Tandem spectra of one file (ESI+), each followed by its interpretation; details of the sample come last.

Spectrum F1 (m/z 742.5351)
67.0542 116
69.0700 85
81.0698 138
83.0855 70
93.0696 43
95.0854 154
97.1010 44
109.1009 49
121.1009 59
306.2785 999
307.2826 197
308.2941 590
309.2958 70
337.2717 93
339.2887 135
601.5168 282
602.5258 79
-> Tentatively LNAPE 18:1/N-18:2, CCCCCC=CCC=CCCCCCCCC(=O)NCCOP(=O)(O)OCC(O)COC(=O)CCCCCCCC=CCCCCCCCC or a related isomer (C41H76NO8P, [M+H]+). Likely class: Glycerophospholipids. Confidence 0.56. Retention time: 5.8 min.
Possible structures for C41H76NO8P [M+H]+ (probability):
LNAPE 18:1/N-18:2, CCCCCC=CCC=CCCCCCCCC(=O)NCCOP(=O)(O)OCC(O)COC(=O)CCCCCCCC=CCCCCCCCC, p=56%
other, p=44%
Peak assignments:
m/z 602.5258 C35H73NO4P+
m/z 601.5168 C39H69O4+
m/z 339.2887 C21H39O3+
m/z 308.2941 C20H38NO+
m/z 306.2785 C20H36NO+
m/z 121.1009 C9H13+
m/z 109.1009 C8H13+
m/z 97.1010 C7H13+
m/z 95.0854 C7H11+
m/z 93.0696 C7H9+
m/z 83.0855 C6H11+
m/z 81.0698 C6H9+
m/z 69.0700 C5H9+
m/z 67.0542 C5H7+

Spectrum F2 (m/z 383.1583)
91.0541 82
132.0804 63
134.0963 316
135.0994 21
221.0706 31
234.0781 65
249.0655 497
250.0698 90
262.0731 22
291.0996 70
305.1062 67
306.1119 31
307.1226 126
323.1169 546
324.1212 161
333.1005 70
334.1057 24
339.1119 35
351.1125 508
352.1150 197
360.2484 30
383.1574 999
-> Small ions: 134.0963 C9H12N+, 132.0804 C9H10N+, 91.0541 C7H7+. Commonly read as 91.0541 (benzyl or tropylium), though other structures fit. Retention time: 2.8 min.

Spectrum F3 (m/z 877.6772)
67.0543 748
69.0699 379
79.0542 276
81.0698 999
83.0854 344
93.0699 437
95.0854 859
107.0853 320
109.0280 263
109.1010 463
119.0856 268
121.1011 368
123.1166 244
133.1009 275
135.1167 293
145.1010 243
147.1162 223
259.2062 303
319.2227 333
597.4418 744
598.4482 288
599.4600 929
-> Small ions: 147.1162 C11H15+, 145.1010 C11H13+, 135.1167 C10H15+, 133.1009 C10H13+, 123.1166 C9H15+, 121.1011 C9H13+, 119.0856 C9H11+, 109.1010 C8H13+, 109.0280 C6H5O2+, 107.0853 C8H11+, 95.0854 C7H11+, 93.0699 C7H9+, 83.0854 C6H11+, 81.0698 C6H9+, 79.0542 C6H7+, 69.0699 C5H9+, 67.0543 C5H7+. Retention time: 9.9 min.

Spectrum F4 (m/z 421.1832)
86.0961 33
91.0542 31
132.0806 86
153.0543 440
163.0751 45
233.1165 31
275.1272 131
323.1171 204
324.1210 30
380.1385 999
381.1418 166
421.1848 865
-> C22H29O8+; most likely C22H28O8 as [M+H]+. No structure assigned. Retention time: 8.4 min.

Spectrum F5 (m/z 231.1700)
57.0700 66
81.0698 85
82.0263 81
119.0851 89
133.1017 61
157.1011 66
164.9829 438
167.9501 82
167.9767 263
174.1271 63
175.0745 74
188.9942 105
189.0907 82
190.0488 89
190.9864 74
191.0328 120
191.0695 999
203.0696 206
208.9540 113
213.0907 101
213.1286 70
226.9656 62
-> Small ions: 81.0698 C6H9+, 57.0700 C4H9+. Retention time: 3.8 min.

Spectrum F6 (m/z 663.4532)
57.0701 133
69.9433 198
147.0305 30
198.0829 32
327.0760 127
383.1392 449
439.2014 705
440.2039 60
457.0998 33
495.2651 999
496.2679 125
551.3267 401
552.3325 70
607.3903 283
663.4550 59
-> Likely Tris(2,4-di-tert-butylphenyl)phosphate, CC(C)(C)c1ccc(OP(=O)(Oc2ccc(C(C)(C)C)cc2C(C)(C)C)Oc2ccc(C(C)(C)C)cc2C(C)(C)C)c(C(C)(C)C)c1 or a close isomer (C42H63O4P, [M+H]+). Confidence 0.73. Retention time: 4.6 min.
Possible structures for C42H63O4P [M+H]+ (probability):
Tris(2,4-di-tert-butylphenyl)phosphate, CC(C)(C)c1ccc(OP(=O)(Oc2ccc(C(C)(C)C)cc2C(C)(C)C)Oc2ccc(C(C)(C)C)cc2C(C)(C)C)c(C(C)(C)C)c1, p=41%
other, p=59%
Peak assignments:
m/z 663.4550 precursor
m/z 607.3903 C38H56O4P+ loss of C4H8
m/z 551.3267 C34H48O4P+
m/z 495.2651 C30H40O4P+
m/z 439.2014 C26H32O4P+
m/z 383.1392 C22H24O4P+
m/z 57.0701 C4H9+

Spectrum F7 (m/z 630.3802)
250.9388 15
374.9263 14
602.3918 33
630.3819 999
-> The ion is C31H53N5NaO7+. This ion alone may not settle the call. Retention time: 5.2 min.

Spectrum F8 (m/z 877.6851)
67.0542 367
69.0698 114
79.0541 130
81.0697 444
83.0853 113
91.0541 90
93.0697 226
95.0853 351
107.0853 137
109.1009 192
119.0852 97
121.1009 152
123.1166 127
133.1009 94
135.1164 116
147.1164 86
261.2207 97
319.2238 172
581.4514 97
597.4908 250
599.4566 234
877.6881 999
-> Small ions: 147.1164 C11H15+, 135.1164 C10H15+, 133.1009 C10H13+, 123.1166 C9H15+, 121.1009 C9H13+, 119.0852 C9H11+, 109.1009 C8H13+, 107.0853 C8H11+, 95.0853 C7H11+, 93.0697 C7H9+, 91.0541 C7H7+, 83.0853 C6H11+, 81.0697 C6H9+, 79.0541 C6H7+, 69.0698 C5H9+, 67.0542 C5H7+. Commonly read as 91.0541 (benzyl or tropylium), though other structures fit. Retention time: 9.5 min.

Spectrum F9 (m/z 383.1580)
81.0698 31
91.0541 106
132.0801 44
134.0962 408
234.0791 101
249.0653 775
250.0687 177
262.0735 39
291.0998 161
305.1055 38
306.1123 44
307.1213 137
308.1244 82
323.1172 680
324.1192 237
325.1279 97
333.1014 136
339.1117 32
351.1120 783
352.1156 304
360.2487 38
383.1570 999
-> Small ions: 134.0962 C9H12N+, 132.0801 C9H10N+, 91.0541 C7H7+. Retention time: 3.4 min.

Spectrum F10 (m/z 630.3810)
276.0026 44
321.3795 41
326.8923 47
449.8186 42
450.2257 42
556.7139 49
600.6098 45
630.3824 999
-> The ion is C31H53N5NaO7+. This ion alone may not settle the call. Retention time: 1.1 min.

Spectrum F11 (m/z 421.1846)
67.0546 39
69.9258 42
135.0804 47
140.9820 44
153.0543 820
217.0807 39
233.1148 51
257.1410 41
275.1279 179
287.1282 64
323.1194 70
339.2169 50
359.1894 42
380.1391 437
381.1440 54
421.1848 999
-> C22H29O8+; most likely C22H28O8 as [M+H]+. No structure assigned. Confidence 0.85. Retention time: 2.3 min.
Possible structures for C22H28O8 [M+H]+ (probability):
Emerone A, Cc1oc(=O)c2c(c1C)OC1(C)C(O)C(=O)C3(O)C(C)(C)C(=O)CC3(O)C(C)C1C2, p=8%
Aspertetranone C, Cc1oc(=O)c2c(c1C)OC1(C)C(C2)C(C)C2(O)CC(=O)C(C)(C)C(=O)C2(O)C1O, p=8%
other, p=84%
Peak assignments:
m/z 421.1848 precursor
m/z 287.1282 C17H19O4+
m/z 275.1279 C16H19O4+
m/z 153.0543 C8H9O3+
m/z 135.0804 C9H11O+
m/z 67.0546 C5H7+

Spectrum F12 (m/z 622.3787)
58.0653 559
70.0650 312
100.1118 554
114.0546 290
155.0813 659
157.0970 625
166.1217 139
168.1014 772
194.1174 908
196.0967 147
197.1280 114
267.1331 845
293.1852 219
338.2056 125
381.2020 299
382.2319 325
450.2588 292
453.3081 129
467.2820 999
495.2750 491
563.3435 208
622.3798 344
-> C31H52N5O8+; most likely C31H51N5O8 as [M+H]+. No structure assigned. Likely class: Peptidomimetics. Confidence 0.99. Retention time: 0.2 min.
Peak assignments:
m/z 622.3798 precursor
m/z 563.3435 C29H47N4O7+ loss of C2H5NO
m/z 450.2588 C23H36N3O6+
m/z 382.2319 C19H32N3O5+
m/z 381.2020 C19H29N2O6+
m/z 338.2056 C17H28N3O4+
m/z 293.1852 C16H25N2O3+
m/z 267.1331 C13H19N2O4+
m/z 197.1280 C10H17N2O2+
m/z 196.0967 C10H14NO3+
m/z 194.1174 C11H16NO2+
m/z 168.1014 C9H14NO2+
m/z 166.1217 C10H16NO+
m/z 157.0970 C7H13N2O2+
m/z 155.0813 C7H11N2O2+
m/z 114.0546 C5H8NO2+
m/z 100.1118 C6H14N+
m/z 70.0650 C4H8N+
m/z 58.0653 C3H8N+

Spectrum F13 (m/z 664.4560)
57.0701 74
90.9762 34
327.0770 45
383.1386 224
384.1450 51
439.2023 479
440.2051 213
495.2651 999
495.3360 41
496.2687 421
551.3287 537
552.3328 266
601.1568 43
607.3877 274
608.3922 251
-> Precursor loses C4H8 to 608.3922. Small ions: 57.0701 C4H9+. Retention time: 1.1 min.

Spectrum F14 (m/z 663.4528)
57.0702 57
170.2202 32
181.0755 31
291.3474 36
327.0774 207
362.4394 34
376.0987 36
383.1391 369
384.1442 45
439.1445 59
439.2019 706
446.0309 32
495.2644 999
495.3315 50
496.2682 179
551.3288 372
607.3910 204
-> Likely Tris(2,4-di-tert-butylphenyl)phosphate, CC(C)(C)c1ccc(OP(=O)(Oc2ccc(C(C)(C)C)cc2C(C)(C)C)Oc2ccc(C(C)(C)C)cc2C(C)(C)C)c(C(C)(C)C)c1 or a close isomer (C42H63O4P, [M+H]+). Likely class: Organic phosphoric acids and derivatives. Confidence 0.73. Retention time: 1.6 min.
Possible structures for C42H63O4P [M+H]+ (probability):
Tris(2,4-di-tert-butylphenyl)phosphate, CC(C)(C)c1ccc(OP(=O)(Oc2ccc(C(C)(C)C)cc2C(C)(C)C)Oc2ccc(C(C)(C)C)cc2C(C)(C)C)c(C(C)(C)C)c1, p=40%
other, p=60%
Peak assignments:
m/z 607.3910 C38H56O4P+ loss of C4H8
m/z 551.3288 C34H48O4P+
m/z 495.2644 C30H40O4P+
m/z 439.2019 C26H32O4P+
m/z 383.1391 C22H24O4P+
m/z 327.0774 C18H16O4P+
m/z 57.0702 C4H9+

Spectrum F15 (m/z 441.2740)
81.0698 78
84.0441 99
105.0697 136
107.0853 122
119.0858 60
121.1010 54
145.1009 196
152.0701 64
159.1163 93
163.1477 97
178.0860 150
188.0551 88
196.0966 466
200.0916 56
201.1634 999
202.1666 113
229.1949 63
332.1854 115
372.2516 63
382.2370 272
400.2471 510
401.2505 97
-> Tentative composition C26H37N2O4+. This ion alone may not settle the call. Confidence 0.69. Retention time: 6.0 min.
Peak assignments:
m/z 400.2471 C24H34NO4+ loss of C2H3N
m/z 382.2370 C24H32NO3+ loss of C2H5NO
m/z 372.2516 C23H34NO3+ loss of C3H3NO
m/z 332.1854 C19H26NO4+
m/z 229.1949 C17H25+
m/z 201.1634 C15H21+
m/z 200.0916 C9H14NO4+
m/z 196.0966 C10H14NO3+
m/z 178.0860 C10H12NO2+
m/z 163.1477 C12H19+
m/z 159.1163 C12H15+
m/z 152.0701 C8H10NO2+
m/z 145.1009 C11H13+
m/z 121.1010 C9H13+
m/z 119.0858 C9H11+
m/z 107.0853 C8H11+
m/z 105.0697 C8H9+
m/z 84.0441 C4H6NO+
m/z 81.0698 C6H9+

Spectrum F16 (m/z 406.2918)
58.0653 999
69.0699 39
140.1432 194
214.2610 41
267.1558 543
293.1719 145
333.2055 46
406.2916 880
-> Small ions: 140.1432 C9H18N+, 58.0653 C3H8N+. Tentative formulas, best first: C22H41NNaO4+ 0.08. Retention time: 3.1 min.

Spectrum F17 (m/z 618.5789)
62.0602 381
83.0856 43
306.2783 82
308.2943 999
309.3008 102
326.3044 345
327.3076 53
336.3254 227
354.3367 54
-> Small ions: 62.0602 C2H8NO+. Tentative formulas, best first: C40H76NO3+ 0.27. Retention time: 11.3 min.

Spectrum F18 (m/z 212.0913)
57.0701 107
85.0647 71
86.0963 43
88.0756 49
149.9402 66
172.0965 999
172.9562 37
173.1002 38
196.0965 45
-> Tentative composition C10H14NO4+. Confidence 0.84. Retention time: 6.5 min.
Peak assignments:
m/z 88.0756 C4H10NO+
m/z 85.0647 C5H9O+
m/z 57.0701 C4H9+

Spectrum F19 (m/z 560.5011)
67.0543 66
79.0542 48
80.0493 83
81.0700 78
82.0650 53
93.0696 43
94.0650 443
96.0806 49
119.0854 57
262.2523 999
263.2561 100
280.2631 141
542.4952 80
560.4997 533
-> C34H67NNaO3+; most likely C34H67NO3 as [M+Na]+. No structure assigned. This ion alone may not settle the call. Confidence 0.86. Retention time: 8.6 min.
Peak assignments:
m/z 560.4997 precursor
m/z 280.2631 C18H34NO+
m/z 262.2523 C18H32N+
m/z 119.0854 C9H11+
m/z 96.0806 C6H10N+
m/z 94.0650 C6H8N+
m/z 93.0696 C7H9+
m/z 82.0650 C5H8N+
m/z 81.0700 C6H9+
m/z 80.0493 C5H6N+
m/z 79.0542 C6H7+
m/z 67.0543 C5H7+

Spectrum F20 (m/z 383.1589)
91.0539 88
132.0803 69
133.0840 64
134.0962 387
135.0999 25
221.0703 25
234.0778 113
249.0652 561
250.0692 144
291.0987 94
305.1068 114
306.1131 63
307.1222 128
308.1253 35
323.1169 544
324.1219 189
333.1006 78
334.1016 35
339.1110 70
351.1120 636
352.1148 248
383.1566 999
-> Small ions: 134.0962 C9H12N+, 132.0803 C9H10N+, 91.0539 C7H7+. Retention time: 4.3 min.

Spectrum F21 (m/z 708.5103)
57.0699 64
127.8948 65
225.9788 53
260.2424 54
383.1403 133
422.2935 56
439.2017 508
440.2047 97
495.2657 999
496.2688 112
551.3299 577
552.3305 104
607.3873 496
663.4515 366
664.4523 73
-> Precursor loses C2H7N to 663.4515. Small ions: 57.0699 C4H9+. Retention time: 0.4 min.

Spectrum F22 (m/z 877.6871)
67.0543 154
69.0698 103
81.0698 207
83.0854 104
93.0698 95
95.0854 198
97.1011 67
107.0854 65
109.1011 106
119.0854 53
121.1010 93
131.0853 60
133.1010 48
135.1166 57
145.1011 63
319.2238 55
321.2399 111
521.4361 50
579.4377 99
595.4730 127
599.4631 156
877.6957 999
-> Small ions: 145.1011 C11H13+, 135.1166 C10H15+, 133.1010 C10H13+, 131.0853 C10H11+, 121.1010 C9H13+, 119.0854 C9H11+, 109.1011 C8H13+, 107.0854 C8H11+, 97.1011 C7H13+, 95.0854 C7H11+, 93.0698 C7H9+, 83.0854 C6H11+, 81.0698 C6H9+, 69.0698 C5H9+, 67.0543 C5H7+. Retention time: 10.7 min.

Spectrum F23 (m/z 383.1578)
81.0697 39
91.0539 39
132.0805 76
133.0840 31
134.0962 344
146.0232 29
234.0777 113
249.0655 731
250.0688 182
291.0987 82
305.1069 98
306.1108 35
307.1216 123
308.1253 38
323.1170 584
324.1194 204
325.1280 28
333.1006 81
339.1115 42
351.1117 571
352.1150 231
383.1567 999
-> Small ions: 134.0962 C9H12N+, 132.0805 C9H10N+, 91.0539 C7H7+, 81.0697 C6H9+. Retention time: 4.8 min.

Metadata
Mass spectrometer: Q Exactive
Method: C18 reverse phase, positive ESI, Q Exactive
Run type: pooled QC
Data set: Chemical and Genetic Fungal Diversity
